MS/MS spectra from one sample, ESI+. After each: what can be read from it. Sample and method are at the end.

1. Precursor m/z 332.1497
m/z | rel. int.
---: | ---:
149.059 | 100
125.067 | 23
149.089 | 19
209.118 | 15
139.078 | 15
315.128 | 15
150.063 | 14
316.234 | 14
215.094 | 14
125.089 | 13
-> Tentative composition C18H22NO5+. RT 216 s.

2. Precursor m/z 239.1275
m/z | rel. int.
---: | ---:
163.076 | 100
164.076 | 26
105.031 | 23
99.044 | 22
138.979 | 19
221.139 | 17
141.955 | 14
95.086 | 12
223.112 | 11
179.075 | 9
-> Likely formula C13H18O4 ([M+H]+, ion C13H19O4+). Class: Benzene and substituted derivatives. This scan alone may not settle the call. RT 248 s.
Peak assignments: 95.086 C7H11+; 99.044 C5H7O2+; 163.076 C10H11O2+ loss of C3H8O2
Structure candidates for C13H18O4 [M+H]+, most likely first: 1-(2-hydroxypropoxy)propan-2-yl benzoate, CC(O)COCC(C)OC(=O)c1ccccc1 30%; 3-(3-hydroxypropoxy)propyl benzoate, O=C(OCCCOCCCO)c1ccccc1 11%; 2-(2-hydroxypropoxy)propyl benzoate, CC(O)COC(C)COC(=O)c1ccccc1 5%; 1-(1-hydroxypropan-2-yloxy)propan-2-yl benzoate, CC(CO)OCC(C)OC(=O)c1ccccc1 5%; 2-(1-hydroxypropan-2-yloxy)propyl benzoate, CC(CO)OC(C)COC(=O)c1ccccc1 3%; none of these 46%

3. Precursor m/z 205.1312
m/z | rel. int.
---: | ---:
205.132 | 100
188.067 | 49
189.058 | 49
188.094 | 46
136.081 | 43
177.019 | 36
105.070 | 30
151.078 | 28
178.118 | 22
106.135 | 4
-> Tentative composition C10H18N2NaO+. This scan alone may not settle the call. Much of the strong signal is not assigned to this ion. RT 207 s.

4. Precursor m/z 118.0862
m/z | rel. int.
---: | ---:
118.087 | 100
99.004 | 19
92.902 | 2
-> Ion formula C5H12NO2+; adduct and structure open. This scan alone may not settle the call. RT 217 s.

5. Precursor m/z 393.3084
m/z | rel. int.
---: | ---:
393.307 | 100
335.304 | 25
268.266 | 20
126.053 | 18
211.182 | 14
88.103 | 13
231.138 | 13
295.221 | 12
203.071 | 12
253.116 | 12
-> [M+Na]+ of C21H42N2O3; a weak lead is Myristamidopropyl betaine, CCCCCCCCCCCCCC(=O)NCCC[N+](C)(C)CC(=O)[O-] or something close to it. RT 324 s.

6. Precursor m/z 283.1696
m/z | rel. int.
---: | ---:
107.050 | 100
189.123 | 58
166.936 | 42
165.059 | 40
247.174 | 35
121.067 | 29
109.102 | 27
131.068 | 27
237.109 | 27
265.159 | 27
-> Tentative composition C19H23O2+. This scan alone may not settle the call. Much of the strong signal is not assigned to this ion. RT 270 s.

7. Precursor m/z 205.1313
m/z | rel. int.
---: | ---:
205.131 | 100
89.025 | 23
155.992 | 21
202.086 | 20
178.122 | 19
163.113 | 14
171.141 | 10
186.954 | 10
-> Tentative composition C10H18N2NaO+. This scan alone may not settle the call. RT 205 s.

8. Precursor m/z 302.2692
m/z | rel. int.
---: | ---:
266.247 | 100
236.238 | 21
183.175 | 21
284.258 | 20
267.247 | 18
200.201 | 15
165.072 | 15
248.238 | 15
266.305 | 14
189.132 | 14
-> Tentative composition C17H36NO3+. RT 281 s.
Peak assignments: 183.175 C12H23O+; 200.201 C12H26NO+; 236.238 C16H30N+ loss of CH6O3; 248.238 C17H30N+ loss of 3 H2O; 266.247 C17H32NO+ loss of 2 H2O; 284.258 C17H34NO2+ loss of H2O

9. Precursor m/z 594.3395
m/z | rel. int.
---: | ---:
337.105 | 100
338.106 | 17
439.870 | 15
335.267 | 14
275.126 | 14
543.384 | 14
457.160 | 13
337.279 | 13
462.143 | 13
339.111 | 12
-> Formula: undetermined. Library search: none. RT 342 s.

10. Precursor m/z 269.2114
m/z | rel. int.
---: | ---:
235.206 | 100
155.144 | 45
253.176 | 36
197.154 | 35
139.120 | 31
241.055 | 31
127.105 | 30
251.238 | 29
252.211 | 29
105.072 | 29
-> Ion formula C16H29O3+; adduct and structure open. Much of the strong signal is not assigned to this ion. RT 359 s.

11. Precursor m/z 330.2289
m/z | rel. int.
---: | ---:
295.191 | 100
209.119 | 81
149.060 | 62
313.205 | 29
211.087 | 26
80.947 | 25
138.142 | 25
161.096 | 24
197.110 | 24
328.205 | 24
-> Tentative composition C17H32NO5+. This scan alone may not settle the call. Much of the strong signal is not assigned to this ion. RT 238 s.

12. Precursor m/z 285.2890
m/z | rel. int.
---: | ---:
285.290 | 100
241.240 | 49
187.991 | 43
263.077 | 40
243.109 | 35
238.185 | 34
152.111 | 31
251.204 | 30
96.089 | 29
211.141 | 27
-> Tentative composition C17H37N2O+. This scan alone may not settle the call. Much of the strong signal is not assigned to this ion. RT 298 s.

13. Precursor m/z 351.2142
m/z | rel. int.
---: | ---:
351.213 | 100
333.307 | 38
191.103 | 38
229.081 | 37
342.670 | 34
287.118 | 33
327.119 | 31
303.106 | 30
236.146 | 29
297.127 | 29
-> Tentative composition C20H31O5+. This scan alone may not settle the call. Much of the strong signal is not assigned to this ion. RT 230 s.

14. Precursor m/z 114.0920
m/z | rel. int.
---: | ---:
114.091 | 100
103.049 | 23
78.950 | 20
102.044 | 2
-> Tentative composition C6H12NO+. This scan alone may not settle the call. RT 241 s.

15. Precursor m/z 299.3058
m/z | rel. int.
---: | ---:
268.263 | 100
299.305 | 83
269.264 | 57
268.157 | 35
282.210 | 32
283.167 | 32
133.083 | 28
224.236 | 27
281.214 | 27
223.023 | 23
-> Tentative composition C18H39N2O+. Much of the strong signal is not assigned to this ion. RT 326 s.

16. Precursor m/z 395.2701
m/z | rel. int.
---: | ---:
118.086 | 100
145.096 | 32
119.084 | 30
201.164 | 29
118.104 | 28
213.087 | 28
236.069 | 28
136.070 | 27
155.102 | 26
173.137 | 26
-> Tentative composition C25H35N2O2+. Much of the strong signal is not assigned to this ion. RT 250 s.

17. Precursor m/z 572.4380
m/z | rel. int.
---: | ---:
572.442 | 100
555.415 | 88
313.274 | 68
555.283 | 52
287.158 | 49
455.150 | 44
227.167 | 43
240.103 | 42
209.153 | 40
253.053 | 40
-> Tentative composition C28H62NO10+. The call may need more than this one scan. Much of the strong signal is not assigned to this ion. RT 355 s.

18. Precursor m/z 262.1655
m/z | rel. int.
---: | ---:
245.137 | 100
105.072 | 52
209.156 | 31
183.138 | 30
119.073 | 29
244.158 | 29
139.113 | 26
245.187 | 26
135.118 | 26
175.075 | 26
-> Tentative composition C12H24NO5+. This scan alone may not settle the call. Much of the strong signal is not assigned to this ion. RT 197 s.

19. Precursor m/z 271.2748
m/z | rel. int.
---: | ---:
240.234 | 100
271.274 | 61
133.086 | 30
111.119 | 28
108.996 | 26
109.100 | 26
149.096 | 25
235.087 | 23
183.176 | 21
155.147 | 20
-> [M+H]+ of C16H34N2O; a weak lead is putrescine-C12:0, CCCCCCCCCCCC(=O)NCCCCN or something close to it. RT 292 s.

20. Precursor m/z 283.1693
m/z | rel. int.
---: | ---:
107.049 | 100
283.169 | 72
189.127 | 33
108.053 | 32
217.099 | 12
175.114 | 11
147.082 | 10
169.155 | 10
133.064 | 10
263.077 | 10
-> Tentative composition C19H23O2+. This scan alone may not settle the call. RT 267 s.
Peak assignments: 107.049 C7H7O+; 133.064 C9H9O+; 189.127 C13H17O+ loss of C6H6O; 283.169 C19H23O2+ (precursor)

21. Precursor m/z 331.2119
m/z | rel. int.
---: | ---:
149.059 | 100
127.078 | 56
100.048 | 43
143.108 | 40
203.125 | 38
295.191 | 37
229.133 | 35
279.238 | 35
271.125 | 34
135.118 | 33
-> Neutral losses: 2 H2O to 295.191. Formula: undetermined. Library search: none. RT 292 s.

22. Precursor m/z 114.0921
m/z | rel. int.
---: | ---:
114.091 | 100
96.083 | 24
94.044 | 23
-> Ion formula C6H12NO+; adduct and structure open. This scan alone may not settle the call. RT 356 s.

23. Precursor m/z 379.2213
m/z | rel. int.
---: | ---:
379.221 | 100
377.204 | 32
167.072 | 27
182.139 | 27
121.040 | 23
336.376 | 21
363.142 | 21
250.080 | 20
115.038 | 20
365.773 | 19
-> Formula: undetermined. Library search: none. RT 250 s.

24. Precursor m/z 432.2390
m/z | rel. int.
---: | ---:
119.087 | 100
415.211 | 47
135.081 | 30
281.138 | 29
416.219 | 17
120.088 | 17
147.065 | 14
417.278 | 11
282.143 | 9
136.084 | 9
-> Ion formula C24H34NO6+; adduct and structure open. This scan alone may not settle the call. RT 323 s.
Peak assignments: 119.087 C9H11+; 135.081 C9H11O+; 147.065 C6H11O4+; 281.138 C15H21O5+; 415.211 C24H31O6+ loss of NH3

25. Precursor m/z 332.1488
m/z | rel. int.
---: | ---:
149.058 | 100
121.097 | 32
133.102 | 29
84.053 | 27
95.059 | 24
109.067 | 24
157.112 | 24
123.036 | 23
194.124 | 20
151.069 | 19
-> Tentative composition C18H22NO5+. RT 272 s.

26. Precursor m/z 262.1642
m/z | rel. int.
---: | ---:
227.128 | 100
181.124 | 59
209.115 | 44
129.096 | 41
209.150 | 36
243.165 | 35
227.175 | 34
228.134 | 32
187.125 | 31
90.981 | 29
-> Tentative composition C12H24NO5+. RT 206 s.

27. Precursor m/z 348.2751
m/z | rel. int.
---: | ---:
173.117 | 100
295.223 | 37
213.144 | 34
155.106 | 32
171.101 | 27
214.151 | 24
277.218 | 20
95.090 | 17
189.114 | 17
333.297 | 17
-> Tentative composition C18H38NO5+. Much of the strong signal is not assigned to this ion. RT 259 s.

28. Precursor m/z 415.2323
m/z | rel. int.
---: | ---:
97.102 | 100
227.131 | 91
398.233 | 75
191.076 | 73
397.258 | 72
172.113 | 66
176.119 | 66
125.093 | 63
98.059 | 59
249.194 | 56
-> Tentative composition C21H35O8+. Possibly formed in the source. Much of the strong signal is not assigned to this ion. RT 263 s.

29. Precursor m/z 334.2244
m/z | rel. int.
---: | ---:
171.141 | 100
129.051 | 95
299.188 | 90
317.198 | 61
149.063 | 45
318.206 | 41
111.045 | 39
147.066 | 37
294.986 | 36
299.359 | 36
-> Neutral losses: NH3 to 317.198, H2O + NH3 to 299.188. Low-mass fragments fit 111.045 C6H7O2+. Formula: undetermined. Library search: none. RT 283 s.

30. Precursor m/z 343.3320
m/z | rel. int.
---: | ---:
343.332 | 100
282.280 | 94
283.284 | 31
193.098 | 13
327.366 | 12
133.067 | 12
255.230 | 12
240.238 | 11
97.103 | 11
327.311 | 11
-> Likely formula C20H42N2O2 ([M+H]+, ion C20H43N2O2+). RT 351 s.
Peak assignments: 255.230 C16H31O2+ loss of C4H12N2; 282.280 C18H36NO+ loss of C2H7NO; 343.332 C20H43N2O2+ (precursor)

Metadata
Organism: Homo sapiens
Instrument: maXis
Time: week 9
Material: skin swab, Arm
Treatment: personal products resumed
Method: C18 positive ESI, maXis Q-TOF
Clinical group: healthy
Study: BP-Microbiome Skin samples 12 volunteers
